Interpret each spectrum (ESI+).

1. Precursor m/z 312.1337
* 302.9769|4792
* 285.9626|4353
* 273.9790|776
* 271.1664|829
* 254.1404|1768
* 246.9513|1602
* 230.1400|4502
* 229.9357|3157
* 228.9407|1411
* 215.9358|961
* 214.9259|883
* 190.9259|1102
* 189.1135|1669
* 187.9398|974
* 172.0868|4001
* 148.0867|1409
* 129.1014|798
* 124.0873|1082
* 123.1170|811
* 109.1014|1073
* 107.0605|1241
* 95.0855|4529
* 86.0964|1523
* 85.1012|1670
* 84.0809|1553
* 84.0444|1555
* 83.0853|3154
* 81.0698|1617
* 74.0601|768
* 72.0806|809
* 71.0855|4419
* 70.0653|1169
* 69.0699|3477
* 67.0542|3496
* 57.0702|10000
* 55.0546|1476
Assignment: Tentative composition C17H18N3O3+. The call may need more than this one scan. Estimated probability 0.81. It comes off at 5.7 min.
Peak formulas, by exact mass: 55.0546: C4H7+; 57.0702: C4H9+; 67.0542: C5H7+; 69.0699: C5H9+; 70.0653: C4H8N+; 71.0855: C5H11+; 72.0806: C4H10N+; 74.0601: C3H8NO+; 81.0698: C6H9+; 83.0853: C6H11+; 84.0444: C4H6NO+; 84.0809: C5H10N+; 86.0964: C5H12N+; 95.0855: C7H11+; 107.0605: C6H7N2+; 109.1014: C8H13+; 124.0873: C6H10N3+; 148.0867: C8H10N3+; 172.0868: C10H10N3+; 254.1404: C16H18N2O+•

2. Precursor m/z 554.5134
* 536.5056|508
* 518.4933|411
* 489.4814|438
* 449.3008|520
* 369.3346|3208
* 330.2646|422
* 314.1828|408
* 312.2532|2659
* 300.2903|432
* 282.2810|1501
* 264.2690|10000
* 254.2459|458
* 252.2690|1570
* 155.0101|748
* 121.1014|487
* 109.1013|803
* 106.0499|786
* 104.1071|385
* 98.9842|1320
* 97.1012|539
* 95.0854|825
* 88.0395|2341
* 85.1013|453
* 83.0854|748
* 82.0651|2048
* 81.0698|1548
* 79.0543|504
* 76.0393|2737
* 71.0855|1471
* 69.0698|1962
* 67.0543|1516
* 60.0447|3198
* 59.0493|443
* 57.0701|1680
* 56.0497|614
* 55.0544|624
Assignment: Likely the lipid Cer 34:1;O3 (C34H67NO4, [M+H]+). Estimated probability 0.80. It comes off at 3.8 min.
Peak formulas, by exact mass: 55.0544: C4H7+; 56.0497: C3H6N+; 57.0701: C4H9+; 59.0493: C3H7O+; 60.0447: C2H6NO+; 67.0543: C5H7+; 69.0698: C5H9+; 71.0855: C5H11+; 76.0393: C2H6NO2+; 79.0543: C6H7+; 81.0698: C6H9+; 82.0651: C5H8N+; 83.0854: C6H11+; 85.1013: C6H13+; 88.0395: C3H6NO2+; 95.0854: C7H11+; 97.1012: C7H13+; 106.0499: C3H8NO3+; 109.1013: C8H13+; 121.1014: C9H13+; 252.2690: C17H34N+; 264.2690: C18H34N+; 300.2903: C18H38NO2+; 312.2532: C18H34NO3+; 330.2646: C18H36NO4+; 518.4933: C34H64NO2+ (2 H2O lost); 536.5056: C34H66NO3+ (H2O lost)

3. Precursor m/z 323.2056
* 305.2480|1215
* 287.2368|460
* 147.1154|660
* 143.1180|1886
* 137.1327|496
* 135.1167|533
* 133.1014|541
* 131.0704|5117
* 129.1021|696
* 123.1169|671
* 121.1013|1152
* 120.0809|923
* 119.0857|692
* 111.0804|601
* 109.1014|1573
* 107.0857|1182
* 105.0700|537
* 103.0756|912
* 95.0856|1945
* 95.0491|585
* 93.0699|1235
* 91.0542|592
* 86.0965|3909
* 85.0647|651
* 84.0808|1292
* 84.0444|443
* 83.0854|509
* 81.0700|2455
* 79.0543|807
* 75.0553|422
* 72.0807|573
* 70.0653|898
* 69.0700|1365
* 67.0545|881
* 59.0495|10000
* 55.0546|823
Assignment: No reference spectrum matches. No confident formula. Small ions: 143.1180 C7H15N2O+, 135.1167 C10H15+, 133.1014 C10H13+, 131.0704 C6H11O3+, 129.1021 C6H13N2O+, 123.1169 C9H15+, 121.1013 C9H13+, 120.0809 C8H10N+, 119.0857 C9H11+, 111.0804 C7H11O+, 109.1014 C8H13+, 107.0857 C8H11+, 105.0700 C8H9+, 103.0756 C5H11O2+, 95.0856 C7H11+, 95.0491 C6H7O+, 93.0699 C7H9+, 91.0542 C7H7+, 86.0965 C5H12N+, 85.0647 C5H9O+, 84.0808 C5H10N+, 83.0854 C6H11+, 81.0700 C6H9+, 79.0543 C6H7+, 72.0807 C4H10N+, 70.0653 C4H8N+, 69.0700 C5H9+, 67.0545 C5H7+, 59.0495 C3H7O+, 55.0546 C4H7+. Commonly read as 86.0965 (leucine or isoleucine immonium), though other structures fit. It comes off at 2.5 min.

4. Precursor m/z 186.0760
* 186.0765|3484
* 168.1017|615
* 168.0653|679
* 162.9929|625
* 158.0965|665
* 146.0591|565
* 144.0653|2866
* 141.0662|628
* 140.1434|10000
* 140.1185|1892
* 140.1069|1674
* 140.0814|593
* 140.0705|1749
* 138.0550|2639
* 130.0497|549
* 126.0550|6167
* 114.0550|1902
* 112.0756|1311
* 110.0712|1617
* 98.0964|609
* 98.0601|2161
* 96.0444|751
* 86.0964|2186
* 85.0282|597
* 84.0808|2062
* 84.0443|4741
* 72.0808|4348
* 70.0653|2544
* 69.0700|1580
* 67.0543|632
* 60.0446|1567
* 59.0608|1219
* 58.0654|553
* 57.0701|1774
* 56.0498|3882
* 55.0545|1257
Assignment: Composition C8H12NO4+; not identified further. Estimated probability 1.00. It comes off at 4.2 min.
Ranked candidates: CC(=O)NC1C2OCC(O2)C(O)C1O as [M+H-H2O]+, p=0.08; N-Acetyl-D-Mannosamine, CC(=O)NC(C=O)C(O)C(O)C(O)CO as [M+H-2H2O]+, p=0.03; something else, p=0.89
Peak formulas, by exact mass: 55.0545: C4H7+; 56.0498: C3H6N+; 57.0701: C4H9+; 58.0654: C3H8N+; 60.0446: C2H6NO+; 67.0543: C5H7+; 69.0700: C5H9+; 70.0653: C4H8N+; 72.0808: C4H10N+; 84.0443: C4H6NO+; 84.0808: C5H10N+; 85.0282: C4H5O2+; 86.0964: C5H12N+ (C3O4 lost); 96.0444: C5H6NO+ (C3H6O3 lost); 98.0601: C5H8NO+ (C3H4O3 lost); 98.0964: C6H12N+ (C2O4 lost); 112.0756: C6H10NO+ (C2H2O3 lost); 114.0550: C5H8NO2+ (C3H4O2 lost); 126.0550: C6H8NO2+ (C2H4O2 lost); 130.0497: C5H8NO3+ (C3H4O lost); 138.0550: C7H8NO2+ (CH4O2 lost); 140.0705: C7H10NO2+ (CH2O2 lost); 144.0653: C6H10NO3+ (C2H2O lost); 168.0653: C8H10NO3+ (H2O lost); 186.0765: C8H12NO4+ precursor

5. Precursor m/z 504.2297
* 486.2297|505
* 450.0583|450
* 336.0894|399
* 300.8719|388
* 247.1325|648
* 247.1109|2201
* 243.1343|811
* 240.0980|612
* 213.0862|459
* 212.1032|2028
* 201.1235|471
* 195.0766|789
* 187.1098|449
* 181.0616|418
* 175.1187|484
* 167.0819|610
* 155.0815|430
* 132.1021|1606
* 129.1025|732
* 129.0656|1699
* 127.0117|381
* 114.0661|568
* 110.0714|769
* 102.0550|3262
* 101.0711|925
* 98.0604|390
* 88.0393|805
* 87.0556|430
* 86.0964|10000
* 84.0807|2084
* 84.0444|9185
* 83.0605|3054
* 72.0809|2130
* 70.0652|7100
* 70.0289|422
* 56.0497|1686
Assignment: Tentative composition C20H34N5O10+. Estimated probability 0.73. It comes off at 1.9 min.
Peak formulas, by exact mass: 56.0497: C3H6N+; 70.0289: C3H4NO+; 70.0652: C4H8N+; 72.0809: C4H10N+; 83.0605: C4H7N2+; 84.0444: C4H6NO+; 84.0807: C5H10N+; 86.0964: C5H12N+; 87.0556: C3H7N2O+; 88.0393: C3H6NO2+; 101.0711: C4H9N2O+; 102.0550: C4H8NO2+; 110.0714: C5H8N3+; 114.0661: C4H8N3O+; 129.0656: C5H9N2O2+; 129.1025: C6H13N2O+; 132.1021: C6H14NO2+; 155.0815: C7H11N2O2+; 167.0819: C8H11N2O2+; 175.1187: C6H15N4O2+; 181.0616: C8H9N2O3+; 195.0766: C9H11N2O3+; 201.1235: C9H17N2O3+; 212.1032: C9H14N3O3+; 213.0862: C9H13N2O4+; 240.0980: C10H14N3O4+; 243.1343: C11H19N2O4+; 247.1325: C15H19O3+

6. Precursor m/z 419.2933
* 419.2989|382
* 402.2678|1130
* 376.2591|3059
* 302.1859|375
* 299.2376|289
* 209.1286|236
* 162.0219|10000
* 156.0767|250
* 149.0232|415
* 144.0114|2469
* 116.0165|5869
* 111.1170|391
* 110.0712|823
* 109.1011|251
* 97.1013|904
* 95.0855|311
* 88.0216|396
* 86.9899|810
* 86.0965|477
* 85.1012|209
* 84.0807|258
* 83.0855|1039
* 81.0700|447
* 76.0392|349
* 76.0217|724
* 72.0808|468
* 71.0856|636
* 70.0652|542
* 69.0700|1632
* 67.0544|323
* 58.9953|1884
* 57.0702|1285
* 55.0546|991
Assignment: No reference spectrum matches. No confident formula. Mass differences fit NH3 to 402.2678. Small ions: 110.0712 C5H8N3+, 97.1013 C7H13+, 83.0855 C6H11+, 71.0856 C5H11+, 70.0652 C4H8N+, 69.0700 C5H9+, 57.0702 C4H9+, 55.0546 C4H7+. It comes off at 2.8 min.

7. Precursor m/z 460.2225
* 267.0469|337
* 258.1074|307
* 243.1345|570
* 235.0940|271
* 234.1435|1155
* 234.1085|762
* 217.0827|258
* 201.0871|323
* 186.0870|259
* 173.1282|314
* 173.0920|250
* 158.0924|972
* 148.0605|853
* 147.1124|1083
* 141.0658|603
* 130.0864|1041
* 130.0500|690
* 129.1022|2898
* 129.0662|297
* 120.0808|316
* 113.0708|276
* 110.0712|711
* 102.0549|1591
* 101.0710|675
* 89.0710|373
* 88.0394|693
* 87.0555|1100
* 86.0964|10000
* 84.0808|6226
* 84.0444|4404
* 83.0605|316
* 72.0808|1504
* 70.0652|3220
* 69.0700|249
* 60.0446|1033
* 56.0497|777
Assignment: C25H31N3NaO4+; most likely C25H31N3O4 as [M+Na]+. No structure assigned. Estimated probability 0.72. It comes off at 1.6 min.
Ranked candidates for C25H31N3O4 [M+Na]+: Dicoumaroyl Spermidine, O=C(C=Cc1ccc(O)cc1)NCCCCNCCCNC(=O)C=Cc1ccc(O)cc1, p=0.14; O=C1CC(c2ccc(O)cc2)NCCCN(C(=O)C=Cc2ccc(O)cc2)CCCCN1, p=0.13; Lunarine, O=C1CCC23C=CC(=O)NCCCCNCCCNC(=O)C=Cc4ccc(c2c4)OC3C1, p=0.08; something else, p=0.65
Peak formulas, by exact mass: 56.0497: C3H6N+; 60.0446: C2H6NO+; 70.0652: C4H8N+; 72.0808: C4H10N+; 84.0444: C4H6NO+; 84.0808: C5H10N+; 86.0964: C5H12N+; 87.0555: C3H7N2O+; 88.0394: C3H6NO2+; 101.0710: C4H9N2O+; 102.0549: C4H8NO2+; 110.0712: C5H8N3+; 129.1022: C6H13N2O+; 130.0500: C5H8NO3+; 130.0864: C6H12NO2+; 141.0658: C6H9N2O2+; 147.1124: C6H15N2O2+; 148.0605: C5H10NO4+; 158.0924: C6H12N3O2+; 243.1345: C11H19N2O4+

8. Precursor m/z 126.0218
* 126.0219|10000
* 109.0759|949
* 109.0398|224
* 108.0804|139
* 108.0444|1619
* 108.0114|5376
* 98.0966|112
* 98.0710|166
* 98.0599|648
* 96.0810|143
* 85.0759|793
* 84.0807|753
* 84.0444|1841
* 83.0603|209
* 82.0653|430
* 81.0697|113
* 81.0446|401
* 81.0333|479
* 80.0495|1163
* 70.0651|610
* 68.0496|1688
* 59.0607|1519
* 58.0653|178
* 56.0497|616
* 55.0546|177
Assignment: [M+H]+ of C2H7NO3S; best candidate, uncertain: Taurine, NCCS(=O)(=O)O. It comes off at 3.4 min.

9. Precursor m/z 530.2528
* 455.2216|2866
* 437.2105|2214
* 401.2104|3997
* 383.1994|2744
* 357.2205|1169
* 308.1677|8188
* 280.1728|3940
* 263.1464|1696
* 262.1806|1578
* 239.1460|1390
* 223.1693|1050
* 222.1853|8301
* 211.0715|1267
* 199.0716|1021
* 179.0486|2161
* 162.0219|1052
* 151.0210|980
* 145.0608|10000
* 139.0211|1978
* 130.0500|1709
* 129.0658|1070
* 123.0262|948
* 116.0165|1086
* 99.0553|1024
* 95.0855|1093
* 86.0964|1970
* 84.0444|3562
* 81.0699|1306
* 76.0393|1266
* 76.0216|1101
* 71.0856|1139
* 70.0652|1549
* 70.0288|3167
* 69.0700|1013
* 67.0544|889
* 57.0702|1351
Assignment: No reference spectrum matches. Ranked ion formulas (unconfirmed): C24H40N3O8S+ (100% of fragment height). Mass differences fit C2H5NO2 to 455.2216, C5H7NO3 to 401.2104. Small ions: 145.0608 C5H9N2O3+, 130.0500 C5H8NO3+, 129.0658 C5H9N2O2+, 99.0553 C4H7N2O+, 95.0855 C7H11+, 86.0964 C5H12N+, 84.0444 C4H6NO+, 81.0699 C6H9+, 76.0393 C2H6NO2+, 71.0856 C5H11+, 70.0652 C4H8N+, 70.0288 C3H4NO+, 69.0700 C5H9+, 67.0544 C5H7+, 57.0702 C4H9+. Commonly read as 86.0964 (leucine or isoleucine immonium), 84.0444 (glutamate or glutamine fragment), 70.0652 (proline immonium), though other structures fit. It comes off at 2.7 min.

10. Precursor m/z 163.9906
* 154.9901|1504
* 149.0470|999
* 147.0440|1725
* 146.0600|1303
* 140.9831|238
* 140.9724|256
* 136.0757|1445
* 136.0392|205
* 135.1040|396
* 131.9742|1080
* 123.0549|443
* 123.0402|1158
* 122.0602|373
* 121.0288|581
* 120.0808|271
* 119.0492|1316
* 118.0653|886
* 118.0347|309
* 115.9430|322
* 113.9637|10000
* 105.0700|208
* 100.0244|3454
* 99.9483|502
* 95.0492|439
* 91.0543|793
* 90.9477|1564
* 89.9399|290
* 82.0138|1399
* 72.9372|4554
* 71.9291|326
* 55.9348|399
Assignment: Probably not a sample metabolite as such: iron adduct ion, FeC5H6N3+. Estimated probability 0.89. It comes off at 6.0 min.

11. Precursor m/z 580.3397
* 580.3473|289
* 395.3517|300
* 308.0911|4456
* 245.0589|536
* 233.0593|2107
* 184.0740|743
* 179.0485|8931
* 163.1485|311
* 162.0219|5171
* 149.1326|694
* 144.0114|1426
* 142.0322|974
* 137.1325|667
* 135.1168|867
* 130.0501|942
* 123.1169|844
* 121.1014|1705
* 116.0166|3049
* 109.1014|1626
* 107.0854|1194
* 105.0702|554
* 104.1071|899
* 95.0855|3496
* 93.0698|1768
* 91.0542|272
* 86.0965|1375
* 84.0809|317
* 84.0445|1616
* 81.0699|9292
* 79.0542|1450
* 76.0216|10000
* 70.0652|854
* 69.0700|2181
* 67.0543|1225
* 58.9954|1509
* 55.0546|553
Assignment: Tentative composition C30H50N3O6S+. Likely class: Carboxylic acids and derivatives. Estimated probability 0.89. It comes off at 2.9 min.
Peak formulas, by exact mass: 55.0546: C4H7+; 58.9954: C2H3S+; 67.0543: C5H7+; 69.0700: C5H9+; 70.0652: C4H8N+; 76.0216: C2H6NS+; 79.0542: C6H7+; 81.0699: C6H9+; 84.0445: C4H6NO+; 86.0965: C5H12N+; 93.0698: C7H9+; 95.0855: C7H11+; 104.1071: C5H14NO+; 105.0702: C8H9+; 107.0854: C8H11+; 109.1014: C8H13+; 116.0166: C4H6NOS+; 121.1014: C9H13+; 123.1169: C9H15+; 130.0501: C5H8NO3+; 135.1168: C10H15+; 137.1325: C10H17+; 142.0322: C6H8NOS+; 144.0114: C5H6NO2S+; 149.1326: C11H17+; 162.0219: C5H8NO3S+; 580.3473: C30H50N3O6S+ precursor

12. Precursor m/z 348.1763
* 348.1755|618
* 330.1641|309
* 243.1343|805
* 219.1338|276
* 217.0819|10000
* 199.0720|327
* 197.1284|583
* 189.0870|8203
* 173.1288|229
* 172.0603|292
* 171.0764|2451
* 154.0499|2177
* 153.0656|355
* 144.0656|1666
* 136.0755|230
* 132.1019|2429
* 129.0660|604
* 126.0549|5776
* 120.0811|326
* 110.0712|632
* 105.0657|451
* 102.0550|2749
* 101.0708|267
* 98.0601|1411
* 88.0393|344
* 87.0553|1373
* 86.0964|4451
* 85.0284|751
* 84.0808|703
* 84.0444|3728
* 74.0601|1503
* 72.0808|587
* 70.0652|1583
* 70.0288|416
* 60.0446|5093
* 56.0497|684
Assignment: Tentatively Ser-Glu-Ile, CCC(C)C(NC(=O)C(CCC(=O)O)NC(=O)C(N)CO)C(=O)O or a related isomer (C14H25N3O7, [M+H]+). Likely class: Carboxylic acids and derivatives. Estimated probability 0.52. It comes off at 1.1 min.
Ranked candidates for C14H25N3O7 [M+H]+: Ser-Glu-Leu, CC(C)CC(NC(=O)C(CCC(=O)O)NC(=O)C(N)CO)C(=O)O, p=0.24; Ser-Glu-Ile, CCC(C)C(NC(=O)C(CCC(=O)O)NC(=O)C(N)CO)C(=O)O, p=0.07; something else, p=0.69
Peak formulas, by exact mass: 56.0497: C3H6N+; 60.0446: C2H6NO+; 70.0288: C3H4NO+; 70.0652: C4H8N+; 72.0808: C4H10N+; 74.0601: C3H8NO+; 84.0444: C4H6NO+; 84.0808: C5H10N+; 85.0284: C4H5O2+; 86.0964: C5H12N+; 87.0553: C3H7N2O+; 98.0601: C5H8NO+; 102.0550: C4H8NO2+; 105.0657: C3H9N2O2+; 110.0712: C5H8N3+; 126.0549: C6H8NO2+; 129.0660: C5H9N2O2+; 132.1019: C6H14NO2+; 144.0656: C6H10NO3+; 154.0499: C7H8NO3+; 171.0764: C7H11N2O3+; 189.0870: C7H13N2O4+; 197.1284: C10H17N2O2+; 217.0819: C8H13N2O5+; 243.1343: C11H19N2O4+; 348.1755: C14H26N3O7+ precursor

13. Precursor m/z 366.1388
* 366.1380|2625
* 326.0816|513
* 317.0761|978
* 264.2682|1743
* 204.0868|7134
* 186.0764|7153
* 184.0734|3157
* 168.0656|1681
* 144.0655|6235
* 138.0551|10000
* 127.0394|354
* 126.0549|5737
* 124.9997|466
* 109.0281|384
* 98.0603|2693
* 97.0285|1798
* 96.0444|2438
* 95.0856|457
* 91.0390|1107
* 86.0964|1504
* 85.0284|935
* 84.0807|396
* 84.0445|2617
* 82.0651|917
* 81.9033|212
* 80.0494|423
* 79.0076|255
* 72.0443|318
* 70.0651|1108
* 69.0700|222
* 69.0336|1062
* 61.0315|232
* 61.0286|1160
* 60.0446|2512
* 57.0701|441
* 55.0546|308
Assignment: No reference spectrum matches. No confident formula. Mass differences fit C6H10O5 to 204.0868, C6H12O6 to 186.0764. Small ions: 168.0656 C8H10NO3+, 144.0655 C6H10NO3+, 138.0551 C7H8NO2+, 126.0549 C6H8NO2+, 98.0603 C5H8NO+, 97.0285 C5H5O2+, 96.0444 C5H6NO+, 91.0390 C3H7O3+, 86.0964 C5H12N+, 85.0284 C4H5O2+, 84.0445 C4H6NO+, 82.0651 C5H8N+, 70.0651 C4H8N+, 69.0336 C4H5O+, 61.0286 C2H5O2+, 60.0446 C2H6NO+. Commonly read as 84.0445 (glutamate or glutamine fragment), though other structures fit. It comes off at 5.8 min.

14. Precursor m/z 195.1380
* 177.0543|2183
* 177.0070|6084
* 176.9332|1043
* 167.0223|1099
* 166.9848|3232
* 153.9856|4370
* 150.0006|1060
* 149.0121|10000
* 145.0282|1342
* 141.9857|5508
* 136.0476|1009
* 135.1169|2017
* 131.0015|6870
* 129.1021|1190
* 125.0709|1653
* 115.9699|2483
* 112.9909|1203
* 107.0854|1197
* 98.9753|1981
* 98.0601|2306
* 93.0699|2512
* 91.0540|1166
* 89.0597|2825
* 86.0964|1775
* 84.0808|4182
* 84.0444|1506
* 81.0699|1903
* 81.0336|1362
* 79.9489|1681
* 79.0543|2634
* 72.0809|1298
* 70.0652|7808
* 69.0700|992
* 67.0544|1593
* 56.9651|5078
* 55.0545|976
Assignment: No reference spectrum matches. No confident formula. Mass differences fit C2H4O2 to 135.1169. Small ions: 135.1169 C10H15+, 129.1021 C6H13N2O+, 125.0709 C6H9N2O+, 107.0854 C8H11+, 93.0699 C7H9+, 91.0540 C7H7+, 89.0597 C4H9O2+, 86.0964 C5H12N+, 81.0699 C6H9+, 81.0336 C5H5O+, 79.0543 C6H7+, 72.0809 C4H10N+, 69.0700 C5H9+, 67.0544 C5H7+, 55.0545 C4H7+. Commonly read as 89.0597 (polyethylene glycol unit), 86.0964 (leucine or isoleucine immonium), though other structures fit. It comes off at 1.2 min.

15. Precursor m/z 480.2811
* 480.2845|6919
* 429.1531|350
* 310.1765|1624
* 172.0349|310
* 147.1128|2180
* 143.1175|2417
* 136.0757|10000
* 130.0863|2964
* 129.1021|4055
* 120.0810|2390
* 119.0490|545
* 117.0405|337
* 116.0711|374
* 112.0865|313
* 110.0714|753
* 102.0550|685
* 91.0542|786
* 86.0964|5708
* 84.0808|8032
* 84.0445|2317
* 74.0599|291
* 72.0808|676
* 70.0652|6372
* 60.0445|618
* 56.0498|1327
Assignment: Tentative composition C23H38N5O6+. May be an in-source fragment. Estimated probability 0.73. It comes off at 1.1 min.
Peak formulas, by exact mass: 56.0498: C3H6N+; 60.0445: C2H6NO+; 70.0652: C4H8N+; 72.0808: C4H10N+; 84.0445: C4H6NO+; 84.0808: C5H10N+; 86.0964: C5H12N+; 91.0542: C7H7+; 102.0550: C4H8NO2+; 110.0714: C5H8N3+; 119.0490: C8H7O+; 120.0810: C8H10N+; 129.1021: C6H13N2O+; 130.0863: C6H12NO2+; 136.0757: C8H10NO+; 143.1175: C7H15N2O+; 147.1128: C6H15N2O2+; 310.1765: C15H24N3O4+; 480.2845: C23H38N5O6+ precursor

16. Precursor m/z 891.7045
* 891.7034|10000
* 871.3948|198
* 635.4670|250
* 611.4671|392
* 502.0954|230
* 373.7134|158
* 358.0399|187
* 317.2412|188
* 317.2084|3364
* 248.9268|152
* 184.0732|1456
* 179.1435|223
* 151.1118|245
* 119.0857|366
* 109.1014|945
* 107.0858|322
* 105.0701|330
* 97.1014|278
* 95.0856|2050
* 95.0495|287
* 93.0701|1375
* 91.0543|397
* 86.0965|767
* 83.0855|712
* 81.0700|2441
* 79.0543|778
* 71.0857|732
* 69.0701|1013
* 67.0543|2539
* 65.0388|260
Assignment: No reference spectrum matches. No confident formula. Small ions: 151.1118 C10H15O+, 119.0857 C9H11+, 109.1014 C8H13+, 107.0858 C8H11+, 105.0701 C8H9+, 97.1014 C7H13+, 95.0856 C7H11+, 95.0495 C6H7O+, 93.0701 C7H9+, 91.0543 C7H7+, 86.0965 C5H12N+, 83.0855 C6H11+, 81.0700 C6H9+, 79.0543 C6H7+, 71.0857 C5H11+, 69.0701 C5H9+, 67.0543 C5H7+, 65.0388 C5H5+. It comes off at 4.3 min.

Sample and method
Organism or sample type: Mus musculus
Acquired on: Q Exactive
Preparation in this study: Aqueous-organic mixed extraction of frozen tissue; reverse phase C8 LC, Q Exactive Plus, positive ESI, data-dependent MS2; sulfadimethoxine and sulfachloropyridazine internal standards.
Sample: treatment: Trypanosoma cruzi infection; method: reverse phase C8, positive ESI, Q Exactive Plus, ddMS2; time: 89 days post infection; setting: 7.5 cm from anus; health: Chagas disease; material: large intestine tissue
Study: Mice GIMap Large-Intestine Positive
Accession: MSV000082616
